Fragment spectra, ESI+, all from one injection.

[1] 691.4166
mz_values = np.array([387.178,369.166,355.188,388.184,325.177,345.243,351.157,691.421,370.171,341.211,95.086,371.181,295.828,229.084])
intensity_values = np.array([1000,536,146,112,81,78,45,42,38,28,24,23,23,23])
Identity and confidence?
Ion formula probably C40H60NaO8+. This ion alone may not settle the call. Estimated probability 0.72. RT = 311 s.
Peak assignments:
  325.177: C19H26NaO3+
  345.243: C22H33O3+
  351.157: C20H24NaO4+
  355.188: C20H28NaO4+
  369.166: C20H26NaO5+
  387.178: C20H28NaO6+
  691.421: C40H60NaO8+ (precursor)

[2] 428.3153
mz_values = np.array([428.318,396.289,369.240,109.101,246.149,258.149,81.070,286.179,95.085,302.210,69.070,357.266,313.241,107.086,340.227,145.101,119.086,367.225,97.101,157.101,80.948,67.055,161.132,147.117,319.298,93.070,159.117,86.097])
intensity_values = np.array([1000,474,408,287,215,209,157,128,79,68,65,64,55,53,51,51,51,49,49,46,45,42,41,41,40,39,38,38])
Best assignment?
Ion formula probably C27H42NO3+. Estimated probability 0.90. RT = 310 s.
Peak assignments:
  67.055: C5H7+
  69.070: C5H9+
  81.070: C6H9+
  86.097: C5H12N+
  93.070: C7H9+
  95.085: C7H11+
  97.101: C7H13+
  107.086: C8H11+
  109.101: C8H13+
  119.086: C9H11+
  145.101: C11H13+
  147.117: C11H15+
  157.101: C12H13+
  159.117: C12H15+
  161.132: C12H17+
  246.149: C15H20NO2+
  258.149: C16H20NO2+
  286.179: C18H24NO2+
  302.210: C19H28NO2+
  313.241: C21H31NO+•
  319.298: C22H39O+
  340.227: C22H30NO2+ (loss of C5H12O)
  357.266: C23H35NO2+•
  396.289: C26H38NO2+ (loss of CH4O)
  428.318: C27H42NO3+ (precursor)

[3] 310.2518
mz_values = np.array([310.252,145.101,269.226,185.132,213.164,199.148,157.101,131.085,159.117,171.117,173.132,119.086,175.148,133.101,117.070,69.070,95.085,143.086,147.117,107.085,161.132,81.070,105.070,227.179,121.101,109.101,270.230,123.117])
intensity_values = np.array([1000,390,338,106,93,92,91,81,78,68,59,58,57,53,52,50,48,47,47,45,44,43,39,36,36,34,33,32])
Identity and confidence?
Ion formula probably C22H32N+. This ion alone may not settle the call. Estimated probability 0.76. RT = 284 s.
Peak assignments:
  69.070: C5H9+
  81.070: C6H9+
  95.085: C7H11+
  105.070: C8H9+
  107.085: C8H11+
  109.101: C8H13+
  117.070: C9H9+
  119.086: C9H11+
  121.101: C9H13+
  123.117: C9H15+
  131.085: C10H11+
  133.101: C10H13+
  143.086: C11H11+
  145.101: C11H13+
  147.117: C11H15+
  157.101: C12H13+
  159.117: C12H15+
  161.132: C12H17+
  171.117: C13H15+
  173.132: C13H17+
  175.148: C13H19+
  185.132: C14H17+
  199.148: C15H19+
  213.164: C16H21+ (loss of C6H11N)
  227.179: C17H23+ (loss of C5H9N)
  269.226: C20H29+ (loss of C2H3N)
  310.252: C22H32N+ (precursor)

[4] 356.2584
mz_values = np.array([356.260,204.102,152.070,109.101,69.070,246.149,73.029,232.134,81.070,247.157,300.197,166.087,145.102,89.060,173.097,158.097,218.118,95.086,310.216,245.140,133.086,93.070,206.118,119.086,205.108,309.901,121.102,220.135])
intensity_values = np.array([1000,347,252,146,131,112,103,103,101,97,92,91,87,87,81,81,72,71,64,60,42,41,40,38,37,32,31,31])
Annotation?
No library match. No formula scored well. Losses from the precursor: C2H6O to 310.216, C4H8 to 300.197. Low-mass fragments fit 166.087 C9H12NO2+, 158.097 C11H12N+, 145.102 C11H13+, 121.102 C9H13+, 119.086 C9H11+, 109.101 C8H13+, 95.086 C7H11+, 93.070 C7H9+, 89.060 C4H9O2+, 81.070 C6H9+, 73.029 C3H5O2+, 69.070 C5H9+. RT = 310 s

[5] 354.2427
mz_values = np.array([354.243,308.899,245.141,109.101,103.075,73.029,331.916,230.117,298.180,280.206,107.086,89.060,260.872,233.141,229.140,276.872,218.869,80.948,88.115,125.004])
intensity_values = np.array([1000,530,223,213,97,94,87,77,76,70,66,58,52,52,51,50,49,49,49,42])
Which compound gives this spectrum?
Ion formula probably C23H32NO2+. This scan alone may not settle the call. Estimated probability 0.78. RT = 312 s.
Peak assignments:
  73.029: C3H5O2+
  103.075: C5H11O2+
  107.086: C8H11+
  109.101: C8H13+
  230.117: C14H16NO2+
  245.141: C15H19NO2+•
  280.206: C20H26N+ (loss of C3H6O2)
  298.180: C19H24NO2+ (loss of C4H8)
  354.243: C23H32NO2+ (precursor)

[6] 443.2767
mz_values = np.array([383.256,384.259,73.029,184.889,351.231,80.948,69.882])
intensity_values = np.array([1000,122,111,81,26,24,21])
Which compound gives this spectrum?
Ion formula probably C25H40NaO5+. Estimated probability 0.74. RT = 320 s.
Structure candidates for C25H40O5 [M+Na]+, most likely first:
  UNII-HU5FN3P28K, CC(=O)OC1CCC2(C)C(CCC3C2CCC2(C)C3CCC2(O)C(C)OC(C)=O)C1: 12%
  COC(=O)C(C)C1CCC2C3CCC4CC(OC(C)=O)CCC4(C)C3C(O)CC12C: 4%
  not listed: 84%
Peak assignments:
  73.029: C3H5O2+
  383.256: C23H36NaO3+ (loss of C2H4O2)

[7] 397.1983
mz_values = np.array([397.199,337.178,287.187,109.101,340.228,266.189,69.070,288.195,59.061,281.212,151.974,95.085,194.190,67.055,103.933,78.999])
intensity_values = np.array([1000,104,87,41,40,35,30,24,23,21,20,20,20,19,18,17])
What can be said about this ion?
Ion formula probably C22H30NaO5+. Estimated probability 0.83. RT = 320 s.
Peak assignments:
  67.055: C5H7+
  69.070: C5H9+
  95.085: C7H11+
  109.101: C8H13+
  266.189: C16H26O3+•
  337.178: C20H26NaO3+ (loss of C2H4O2)
  397.199: C22H30NaO5+ (precursor)

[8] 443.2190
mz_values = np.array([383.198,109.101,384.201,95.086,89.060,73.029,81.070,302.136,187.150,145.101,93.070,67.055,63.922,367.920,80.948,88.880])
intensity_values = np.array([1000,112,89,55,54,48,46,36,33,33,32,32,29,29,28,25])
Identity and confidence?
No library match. No formula scored well. Losses from the precursor: C2H4O2 to 383.198. Low-mass fragments fit 109.101 C8H13+, 95.086 C7H11+, 89.060 C4H9O2+. RT = 289 s

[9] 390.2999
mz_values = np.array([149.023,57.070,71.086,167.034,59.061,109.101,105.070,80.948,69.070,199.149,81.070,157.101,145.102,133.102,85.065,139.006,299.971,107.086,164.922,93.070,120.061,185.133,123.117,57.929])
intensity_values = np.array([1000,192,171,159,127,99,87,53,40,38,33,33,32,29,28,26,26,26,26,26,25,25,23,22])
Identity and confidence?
Ion formula probably C24H40NO3+. This scan alone may not settle the call. Estimated probability 0.85. RT = 314 s.
Peak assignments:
  57.070: C4H9+
  69.070: C5H9+
  71.086: C5H11+
  105.070: C8H9+
  109.101: C8H13+
  149.023: C8H5O3+

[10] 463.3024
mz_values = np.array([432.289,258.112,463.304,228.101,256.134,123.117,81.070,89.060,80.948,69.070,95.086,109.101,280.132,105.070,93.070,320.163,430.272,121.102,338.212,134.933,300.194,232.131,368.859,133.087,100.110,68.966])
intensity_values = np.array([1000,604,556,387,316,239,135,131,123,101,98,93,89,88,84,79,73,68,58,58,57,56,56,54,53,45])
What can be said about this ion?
Ion formula probably C25H44NaO6+. This ion alone may not settle the call. RT = 329 s

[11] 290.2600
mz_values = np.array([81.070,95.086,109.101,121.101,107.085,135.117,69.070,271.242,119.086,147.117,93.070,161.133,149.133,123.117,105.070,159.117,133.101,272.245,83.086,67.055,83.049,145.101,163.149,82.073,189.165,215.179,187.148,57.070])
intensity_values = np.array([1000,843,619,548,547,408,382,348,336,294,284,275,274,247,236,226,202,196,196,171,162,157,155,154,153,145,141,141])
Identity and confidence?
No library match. No formula scored well. Low-mass fragments fit 163.149 C12H19+, 161.133 C12H17+, 159.117 C12H15+, 149.133 C11H17+, 147.117 C11H15+, 145.101 C11H13+, 135.117 C10H15+, 133.101 C10H13+, 123.117 C9H15+, 121.101 C9H13+, 119.086 C9H11+, 109.101 C8H13+, 107.085 C8H11+, 105.070 C8H9+, 95.086 C7H11+, 93.070 C7H9+, 83.086 C6H11+, 83.049 C5H7O+, 81.070 C6H9+, 69.070 C5H9+, 67.055 C5H7+, 57.070 C4H9+. RT = 304 s

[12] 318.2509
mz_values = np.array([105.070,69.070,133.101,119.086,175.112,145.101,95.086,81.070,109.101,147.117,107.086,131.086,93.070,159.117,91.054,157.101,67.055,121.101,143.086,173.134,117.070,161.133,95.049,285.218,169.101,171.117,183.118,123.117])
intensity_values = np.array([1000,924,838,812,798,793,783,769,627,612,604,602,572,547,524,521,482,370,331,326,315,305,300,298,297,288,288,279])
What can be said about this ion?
Ion formula C21H33O2+; adduct and structure open. The selected precursor is its M+1 isotope peak. Estimated probability 0.92. RT = 299 s

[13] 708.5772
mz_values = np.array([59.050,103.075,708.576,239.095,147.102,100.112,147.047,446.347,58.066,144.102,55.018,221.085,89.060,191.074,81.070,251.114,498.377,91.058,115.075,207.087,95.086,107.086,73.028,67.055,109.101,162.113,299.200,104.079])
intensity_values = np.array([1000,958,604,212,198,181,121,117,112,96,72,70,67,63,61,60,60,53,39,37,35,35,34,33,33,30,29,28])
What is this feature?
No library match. Formula candidates: C42H78NO7+ (score 0.84, explains 92%). If right, neutral C42H77NO7, [M+H]+. Assuming C42H78NO7+: fragment formulas: 498.377 C28H52NO6+, 446.347 C24H48NO6+, 251.114 C10H19O7+, 147.102 C7H15O3+, 144.102 C7H14NO2+, 103.075 C5H11O2+, 100.112 C6H14N+, 81.070 C6H9+, 59.050 C3H7O+, 58.066 C3H8N+, 55.018 C3H3O+. RT = 317 s

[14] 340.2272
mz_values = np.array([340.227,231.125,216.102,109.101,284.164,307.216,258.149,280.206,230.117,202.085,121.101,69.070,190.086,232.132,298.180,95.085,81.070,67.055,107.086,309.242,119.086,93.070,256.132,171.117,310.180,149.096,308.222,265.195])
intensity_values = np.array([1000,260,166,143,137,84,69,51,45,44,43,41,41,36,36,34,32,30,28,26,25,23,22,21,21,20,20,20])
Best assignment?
Ion formula probably C22H30NO2+. Estimated probability 0.61. RT = 299 s.
Peak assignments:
  67.055: C5H7+
  69.070: C5H9+
  81.070: C6H9+
  93.070: C7H9+
  95.085: C7H11+
  107.086: C8H11+
  109.101: C8H13+
  119.086: C9H11+
  121.101: C9H13+
  149.096: C10H13O+
  171.117: C13H15+
  190.086: C11H12NO2+
  202.085: C12H12NO2+
  216.102: C13H14NO2+
  230.117: C14H16NO2+
  231.125: C14H17NO2+•
  256.132: C16H18NO2+ (loss of C6H12)
  258.149: C16H20NO2+ (loss of C6H10)
  265.195: C20H25+ (loss of C2H5NO2)
  280.206: C20H26N+ (loss of C2H4O2)
  284.164: C18H22NO2+ (loss of C4H8)
  298.180: C19H24NO2+ (loss of C3H6)
  310.180: C20H24NO2+ (loss of C2H6)
  340.227: C22H30NO2+ (precursor)

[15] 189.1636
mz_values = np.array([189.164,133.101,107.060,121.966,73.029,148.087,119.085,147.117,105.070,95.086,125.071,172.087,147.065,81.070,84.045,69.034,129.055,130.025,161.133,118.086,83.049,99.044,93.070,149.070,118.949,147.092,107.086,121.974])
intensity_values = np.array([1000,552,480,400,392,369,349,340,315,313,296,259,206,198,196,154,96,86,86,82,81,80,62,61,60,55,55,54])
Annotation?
Ion formula C14H21+; adduct and structure open. RT = 325 s

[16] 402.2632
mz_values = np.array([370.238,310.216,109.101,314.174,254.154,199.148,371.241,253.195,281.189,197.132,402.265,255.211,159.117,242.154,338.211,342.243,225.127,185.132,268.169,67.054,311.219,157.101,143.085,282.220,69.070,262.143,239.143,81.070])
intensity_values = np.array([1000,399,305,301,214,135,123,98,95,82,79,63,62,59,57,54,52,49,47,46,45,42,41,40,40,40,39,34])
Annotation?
Ion C24H36NO4+, likely [M+H]+ of C24H35NO4; structure open. Estimated probability 0.85. RT = 281 s.
Peak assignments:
  67.054: C5H7+
  109.101: C8H13+
  143.085: C11H11+
  157.101: C12H13+
  159.117: C12H15+
  185.132: C14H17+
  197.132: C15H17+
  199.148: C15H19+
  225.127: C16H17O+
  242.154: C16H20NO+
  253.195: C19H25+
  254.154: C17H20NO+
  255.211: C19H27+
  268.169: C18H22NO+
  281.189: C20H25O+
  310.216: C21H28NO+ (loss of C3H8O3)
  314.174: C19H24NO3+ (loss of C5H12O)
  338.211: C22H28NO2+ (loss of C2H8O2)
  342.243: C22H32NO2+ (loss of C2H4O2)
  370.238: C23H32NO3+ (loss of CH4O)
  402.265: C24H36NO4+ (precursor)

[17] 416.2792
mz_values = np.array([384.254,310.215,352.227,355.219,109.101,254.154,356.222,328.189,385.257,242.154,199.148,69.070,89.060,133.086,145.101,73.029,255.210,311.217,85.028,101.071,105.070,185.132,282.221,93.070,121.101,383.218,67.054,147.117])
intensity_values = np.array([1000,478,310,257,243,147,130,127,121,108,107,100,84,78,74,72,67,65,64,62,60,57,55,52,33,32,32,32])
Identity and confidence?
Ion C25H38NO4+, likely [M+H]+ of C25H37NO4; structure open. Estimated probability 0.85. RT = 282 s.
Peak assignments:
  69.070: C5H9+
  73.029: C3H5O2+
  85.028: C4H5O2+
  93.070: C7H9+
  105.070: C8H9+
  109.101: C8H13+
  145.101: C11H13+
  185.132: C14H17+
  199.148: C15H19+
  242.154: C16H20NO+
  254.154: C17H20NO+
  255.210: C19H27+
  282.221: C20H28N+
  310.215: C21H28NO+
  328.189: C20H26NO3+ (loss of C5H12O)
  352.227: C23H30NO2+ (loss of C2H8O2)
  356.222: C22H30NO3+ (loss of C3H8O)
  384.254: C24H34NO3+ (loss of CH4O)

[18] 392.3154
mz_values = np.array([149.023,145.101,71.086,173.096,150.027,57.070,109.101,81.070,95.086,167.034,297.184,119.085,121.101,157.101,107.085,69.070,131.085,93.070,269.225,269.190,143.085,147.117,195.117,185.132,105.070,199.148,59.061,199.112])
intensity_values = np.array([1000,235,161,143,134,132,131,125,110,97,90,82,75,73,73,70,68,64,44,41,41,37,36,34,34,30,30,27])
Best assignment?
Ion formula probably C24H42NO3+. Estimated probability 0.73. RT = 317 s.
Peak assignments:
  57.070: C4H9+
  69.070: C5H9+
  71.086: C5H11+
  81.070: C6H9+
  93.070: C7H9+
  95.086: C7H11+
  107.085: C8H11+
  109.101: C8H13+
  119.085: C9H11+
  121.101: C9H13+
  131.085: C10H11+
  143.085: C11H11+
  145.101: C11H13+
  149.023: C8H5O3+
  157.101: C12H13+
  173.096: C12H13O+

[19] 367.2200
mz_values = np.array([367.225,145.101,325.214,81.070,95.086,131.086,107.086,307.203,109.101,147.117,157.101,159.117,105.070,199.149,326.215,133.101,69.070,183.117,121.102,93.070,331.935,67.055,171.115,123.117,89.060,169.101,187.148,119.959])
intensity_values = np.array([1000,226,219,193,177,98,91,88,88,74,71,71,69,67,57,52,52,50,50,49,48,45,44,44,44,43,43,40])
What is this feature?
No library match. No formula scored well. Low-mass fragments fit 169.101 C13H13+, 159.117 C12H15+, 157.101 C12H13+, 147.117 C11H15+, 145.101 C11H13+, 133.101 C10H13+, 131.086 C10H11+, 123.117 C9H15+, 121.102 C9H13+, 109.101 C8H13+, 107.086 C8H11+, 105.070 C8H9+, 95.086 C7H11+, 93.070 C7H9+, 89.060 C4H9O2+, 81.070 C6H9+, 69.070 C5H9+, 67.055 C5H7+. RT = 292 s

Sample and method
Source given for the study: environmental samples
MS platform: Q Exactive
Preparation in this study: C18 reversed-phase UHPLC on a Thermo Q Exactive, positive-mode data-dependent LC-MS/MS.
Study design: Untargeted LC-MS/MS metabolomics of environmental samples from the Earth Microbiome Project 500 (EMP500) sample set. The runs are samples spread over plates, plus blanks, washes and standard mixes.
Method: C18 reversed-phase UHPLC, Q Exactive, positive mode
Dataset: EMP 500 Metabolomics
